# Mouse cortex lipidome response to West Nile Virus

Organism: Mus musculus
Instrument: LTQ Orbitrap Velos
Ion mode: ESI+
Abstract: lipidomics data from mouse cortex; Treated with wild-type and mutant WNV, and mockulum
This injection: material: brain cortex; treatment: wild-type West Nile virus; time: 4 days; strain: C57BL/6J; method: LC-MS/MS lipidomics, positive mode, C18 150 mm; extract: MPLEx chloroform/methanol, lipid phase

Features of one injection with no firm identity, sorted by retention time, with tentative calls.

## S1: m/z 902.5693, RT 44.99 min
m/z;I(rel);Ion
207.9977;51.1;
227.1999;19.3;C14H27O2+
268.9770;6.2;
286.9895;100.0;
305.0001;12.0;
437.2041;8.2;
463.2177;8.8;
485.1995;8.0;
647.2548;6.6;
714.3221;6.4;
717.4724;13.0;
730.4006;12.7;C37H63O12P+•
815.4492;51.1;
816.4563;8.3;
Call: Likely the lipid PI 38:5 (C47H81O13P, [M+NH4]+). This ion alone may not settle the call. (p = 0.90)

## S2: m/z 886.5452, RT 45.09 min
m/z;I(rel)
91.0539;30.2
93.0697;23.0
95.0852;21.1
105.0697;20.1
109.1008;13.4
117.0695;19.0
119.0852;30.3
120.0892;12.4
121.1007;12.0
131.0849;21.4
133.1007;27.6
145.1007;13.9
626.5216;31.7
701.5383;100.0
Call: Tentative composition C47H82O13P+. The selected precursor is its M+1 isotope peak. (p = 0.60)

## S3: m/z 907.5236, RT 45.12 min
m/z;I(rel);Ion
282.9491;19.7;C6H4O11P+
625.4872;9.2;
647.4741;100.0;
648.3610;2.5;
665.5632;3.1;
721.5269;8.6;
722.5100;10.2;
819.4500;3.8;
820.5359;4.5;
Call: Ion C47H81NaO13P+, likely [M+Na]+ of C47H81O13P; structure open. Class: Glycerophospholipids. A better scan would help confirm this. (p = 0.91)

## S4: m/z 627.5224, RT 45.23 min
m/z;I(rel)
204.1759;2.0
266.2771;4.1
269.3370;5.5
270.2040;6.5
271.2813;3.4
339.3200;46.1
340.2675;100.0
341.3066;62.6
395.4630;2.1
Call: Tentative composition C41H69O4+. The selected precursor is its M+2 isotope peak.

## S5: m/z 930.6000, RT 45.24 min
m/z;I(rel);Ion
91.0542;2.6;
95.0855;3.8;
109.1011;3.5;
119.0853;3.6;
133.1011;2.9;
203.1792;4.4;C15H23+
265.2514;4.1;C18H33O+
268.9789;2.7;
286.9897;100.0;
287.9930;15.5;
305.0002;4.6;
339.2888;32.1;C21H39O3+
625.5182;34.2;
843.4800;4.7;
Call: Tentative composition C49H89NO13P+. (p = 0.53)

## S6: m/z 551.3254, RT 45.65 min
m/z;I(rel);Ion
439.1883;7.3;
495.2998;100.0;C31H44O3P+ loss of C3H4O
Call: Ion C34H48O4P+, likely [M+H]+ of C34H47O4P; structure open. Class: Organic phosphoric acids and derivatives. A better scan would help confirm this. (p = 0.84).
Structure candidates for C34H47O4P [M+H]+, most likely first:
bis(2,4-ditert-butylphenyl) phenyl phosphate, CC(C)(C)c1ccc(OP(=O)(Oc2ccccc2)Oc2ccc(C(C)(C)C)cc2C(C)(C)C)c(C(C)(C)C)c1 0.44
none of these 0.56

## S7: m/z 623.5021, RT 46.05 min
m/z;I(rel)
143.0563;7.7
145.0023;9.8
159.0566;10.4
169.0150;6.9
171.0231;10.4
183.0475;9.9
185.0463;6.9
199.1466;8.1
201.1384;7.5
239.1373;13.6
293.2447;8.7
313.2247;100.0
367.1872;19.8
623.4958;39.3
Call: The ion is C41H67O4+. A better scan would help confirm this. Much of the strong signal is not assigned to this ion.

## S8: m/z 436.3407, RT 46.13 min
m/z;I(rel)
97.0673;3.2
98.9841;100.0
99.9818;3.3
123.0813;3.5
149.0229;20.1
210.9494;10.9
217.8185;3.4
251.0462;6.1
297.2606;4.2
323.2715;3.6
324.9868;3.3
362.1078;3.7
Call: Tentative composition C26H46NO4+. Much of the strong signal is not assigned to this ion.

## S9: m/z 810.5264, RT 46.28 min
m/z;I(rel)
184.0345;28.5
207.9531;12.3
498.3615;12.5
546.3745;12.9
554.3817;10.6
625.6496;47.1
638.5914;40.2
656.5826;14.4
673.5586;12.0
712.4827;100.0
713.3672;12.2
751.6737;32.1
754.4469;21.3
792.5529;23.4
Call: The ion is C44H77NO10P+. A better scan would help confirm this.

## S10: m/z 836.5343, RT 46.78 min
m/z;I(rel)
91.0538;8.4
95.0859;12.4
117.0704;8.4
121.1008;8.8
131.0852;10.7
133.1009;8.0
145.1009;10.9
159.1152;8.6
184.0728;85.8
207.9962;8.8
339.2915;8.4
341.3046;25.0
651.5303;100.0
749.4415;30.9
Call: Fragments with one fitting formula: 145.1009 C11H13+, 133.1009 C10H13+, 131.0852 C10H11+, 121.1008 C9H13+, 95.0859 C7H11+, 91.0538 C7H7+. No confident formula. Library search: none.

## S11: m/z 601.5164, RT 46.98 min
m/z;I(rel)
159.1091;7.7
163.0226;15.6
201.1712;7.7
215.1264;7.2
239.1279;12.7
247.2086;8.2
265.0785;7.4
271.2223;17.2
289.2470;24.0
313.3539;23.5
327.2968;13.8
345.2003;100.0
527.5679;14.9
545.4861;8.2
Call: Tentative composition C39H69O4+. Much of the strong signal is not assigned to this ion.

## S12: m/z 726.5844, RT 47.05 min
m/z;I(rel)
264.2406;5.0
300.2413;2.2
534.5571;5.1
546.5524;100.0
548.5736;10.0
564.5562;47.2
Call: The ion is C42H80NO8+. A better scan would help confirm this. Much of the strong signal is not assigned to this ion.

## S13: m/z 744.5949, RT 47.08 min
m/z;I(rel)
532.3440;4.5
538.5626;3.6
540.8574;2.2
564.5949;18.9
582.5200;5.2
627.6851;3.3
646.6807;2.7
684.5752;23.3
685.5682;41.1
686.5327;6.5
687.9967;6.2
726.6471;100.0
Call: Tentative composition C42H82NO9+. A better scan would help confirm this. Much of the strong signal is not assigned to this ion.

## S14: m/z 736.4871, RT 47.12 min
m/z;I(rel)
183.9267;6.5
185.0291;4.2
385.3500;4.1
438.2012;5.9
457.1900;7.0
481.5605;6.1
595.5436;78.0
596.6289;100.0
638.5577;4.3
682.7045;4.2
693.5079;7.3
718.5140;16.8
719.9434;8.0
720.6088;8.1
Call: The ion is C41H71NO8P+. A better scan would help confirm this. Much of the strong signal is not assigned to this ion.

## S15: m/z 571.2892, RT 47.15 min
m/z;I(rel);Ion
403.1032;18.8;C15H26NaO7P2+ loss of C12H24
458.1721;7.5;
459.1663;100.0;C19H34NaO7P2+ loss of C8H16
515.2291;13.2;C23H42NaO7P2+ loss of C4H8
Call: [M+Na]+ of C27H50O7P2; best candidate, uncertain: Belfosdil, CCCCOP(=O)(CC(CCOc1ccccc1)CP(=O)(OCCCC)OCCCC)OCCCC. Class: Organic phosphonic acids and derivatives. (p = 0.57).
Structure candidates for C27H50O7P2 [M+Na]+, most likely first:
Belfosdil, CCCCOP(=O)(CC(CCOc1ccccc1)CP(=O)(OCCCC)OCCCC)OCCCC 0.57
none of these 0.43

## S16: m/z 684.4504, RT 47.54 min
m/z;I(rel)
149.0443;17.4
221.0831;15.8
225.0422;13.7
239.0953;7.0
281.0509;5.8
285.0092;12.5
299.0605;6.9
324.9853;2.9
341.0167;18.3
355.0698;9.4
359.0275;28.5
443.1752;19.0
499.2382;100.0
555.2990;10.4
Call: Reads as siloxane background ion. (p = 0.95)

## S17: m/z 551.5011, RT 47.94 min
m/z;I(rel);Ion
95.0854;47.4;C7H11+
97.1010;16.0;C7H13+
109.1009;36.1;C8H13+
111.1166;4.9;C8H15+
123.1165;21.6;C9H15+
125.1322;3.3;C9H17+
137.1321;11.3;C10H17+
139.1478;1.7;
151.1477;4.4;C11H19+
165.1632;3.1;C12H21+
221.2256;5.1;C16H29+
239.2363;27.8;C16H31O+
284.2936;1.7;
551.5025;100.0;C35H67O4+ (precursor)
Call: The ion is C35H67O4+. Class: Glycerolipids. (p = 1.00)

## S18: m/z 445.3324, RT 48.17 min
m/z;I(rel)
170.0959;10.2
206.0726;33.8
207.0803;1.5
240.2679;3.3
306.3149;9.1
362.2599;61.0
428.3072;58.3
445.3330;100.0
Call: Neutral losses: NH3 to 428.3072. Tentative formulas, best first: C28H46ClN2+ 0.61. If right, neutral C28H45ClN2, [M+H]+. If C28H46ClN2+: assigned ions: 428.3072 C28H43ClN+, 362.2599 C23H37ClN+, 306.3149 C21H40N+, 240.2679 C16H34N+, 206.0726 C12H13ClN+, 170.0959 C12H12N+. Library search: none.

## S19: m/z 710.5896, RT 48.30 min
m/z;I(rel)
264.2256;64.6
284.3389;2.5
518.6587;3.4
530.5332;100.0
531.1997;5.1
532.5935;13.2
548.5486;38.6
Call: The ion is C42H80NO7+. A better scan would help confirm this.

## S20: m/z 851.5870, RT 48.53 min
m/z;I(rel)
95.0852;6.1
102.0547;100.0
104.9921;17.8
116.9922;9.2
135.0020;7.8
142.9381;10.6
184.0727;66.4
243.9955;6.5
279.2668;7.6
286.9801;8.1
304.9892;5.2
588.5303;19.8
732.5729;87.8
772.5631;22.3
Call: Fragments with one fitting formula: 102.0547 C4H8NO2+, 95.0852 C7H11+. No confident formula. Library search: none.

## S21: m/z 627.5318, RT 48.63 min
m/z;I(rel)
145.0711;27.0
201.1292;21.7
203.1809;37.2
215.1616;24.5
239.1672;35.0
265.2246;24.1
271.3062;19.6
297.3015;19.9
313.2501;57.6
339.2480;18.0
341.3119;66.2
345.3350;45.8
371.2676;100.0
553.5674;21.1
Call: The ion is C41H71O4+. A better scan would help confirm this.

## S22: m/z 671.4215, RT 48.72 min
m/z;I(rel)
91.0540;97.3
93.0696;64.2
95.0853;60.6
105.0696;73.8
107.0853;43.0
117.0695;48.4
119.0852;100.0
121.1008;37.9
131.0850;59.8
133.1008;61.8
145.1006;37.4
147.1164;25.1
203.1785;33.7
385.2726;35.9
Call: Fragments with one fitting formula: 147.1164 C11H15+, 145.1006 C11H13+, 133.1008 C10H13+, 131.0850 C10H11+, 121.1008 C9H13+, 119.0852 C9H11+, 117.0695 C9H9+, 107.0853 C8H11+, 105.0696 C8H9+, 95.0853 C7H11+, 93.0696 C7H9+, 91.0540 C7H7+. Possible markers: 91.0540 (benzyl or tropylium). Tentative formulas, best first: C50H55O+ 0.08. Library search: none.

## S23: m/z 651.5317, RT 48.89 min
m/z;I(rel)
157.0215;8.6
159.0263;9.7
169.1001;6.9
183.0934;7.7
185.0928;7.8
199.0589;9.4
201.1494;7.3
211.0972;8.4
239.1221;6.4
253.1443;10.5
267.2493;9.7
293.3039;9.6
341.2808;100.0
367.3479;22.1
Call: The ion is C43H71O4+. A better scan would help confirm this.

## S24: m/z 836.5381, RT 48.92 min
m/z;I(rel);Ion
260.0395;7.3;
363.3812;8.1;
526.6563;5.5;
552.1710;7.9;
553.1881;4.8;
651.5560;100.0;C40H75O6+ loss of C6H4NO4P
652.1794;13.5;
674.7966;16.0;
695.6849;5.6;
696.4551;6.8;C38H67NO8P+ loss of C8H12O2
738.8488;7.6;
763.7681;6.8;
793.7877;16.8;
804.7616;5.2;
Call: The ion is C46H79NO10P+. Class: Glycerophospholipids. A better scan would help confirm this. (p = 0.98)

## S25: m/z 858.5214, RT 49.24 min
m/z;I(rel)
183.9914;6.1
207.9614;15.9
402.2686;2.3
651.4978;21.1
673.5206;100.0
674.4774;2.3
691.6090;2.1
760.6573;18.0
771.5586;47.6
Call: Tentative composition C46H78NNaO10P+. This ion alone may not settle the call.

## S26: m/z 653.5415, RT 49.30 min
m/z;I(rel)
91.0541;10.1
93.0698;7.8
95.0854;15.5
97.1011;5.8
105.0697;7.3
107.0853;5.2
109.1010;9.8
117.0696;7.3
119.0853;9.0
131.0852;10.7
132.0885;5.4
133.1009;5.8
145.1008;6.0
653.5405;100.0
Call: Fragments with one fitting formula: 145.1008 C11H13+, 133.1009 C10H13+, 131.0852 C10H11+, 119.0853 C9H11+, 117.0696 C9H9+, 109.1010 C8H13+, 107.0853 C8H11+, 105.0697 C8H9+, 97.1011 C7H13+, 95.0854 C7H11+, 93.0698 C7H9+, 91.0541 C7H7+. Possible markers: 91.0541 (benzyl or tropylium). Tentative formulas, best first: C38H73N2O6+ 0.12. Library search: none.

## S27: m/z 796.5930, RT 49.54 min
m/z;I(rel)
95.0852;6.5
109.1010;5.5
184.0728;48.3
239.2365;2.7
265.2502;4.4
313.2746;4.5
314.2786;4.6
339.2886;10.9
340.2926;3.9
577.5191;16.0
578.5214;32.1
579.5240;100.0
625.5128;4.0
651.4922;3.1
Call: Fragments with one fitting formula: 109.1010 C8H13+, 95.0852 C7H11+. No confident formula. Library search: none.

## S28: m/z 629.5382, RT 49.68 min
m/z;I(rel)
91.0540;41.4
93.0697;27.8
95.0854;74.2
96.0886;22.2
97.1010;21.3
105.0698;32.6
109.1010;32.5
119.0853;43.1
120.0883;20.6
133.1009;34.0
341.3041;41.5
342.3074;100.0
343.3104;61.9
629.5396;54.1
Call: Tentative composition C41H71O4+. Class: Glycerolipids. The selected precursor is its M+2 isotope peak. (p = 0.85)

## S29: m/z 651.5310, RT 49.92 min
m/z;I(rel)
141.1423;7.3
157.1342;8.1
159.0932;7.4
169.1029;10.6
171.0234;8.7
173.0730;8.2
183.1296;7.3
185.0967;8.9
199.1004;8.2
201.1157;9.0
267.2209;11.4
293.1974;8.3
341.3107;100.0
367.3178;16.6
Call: The ion is C43H71O4+. A better scan would help confirm this. Much of the strong signal is not assigned to this ion.
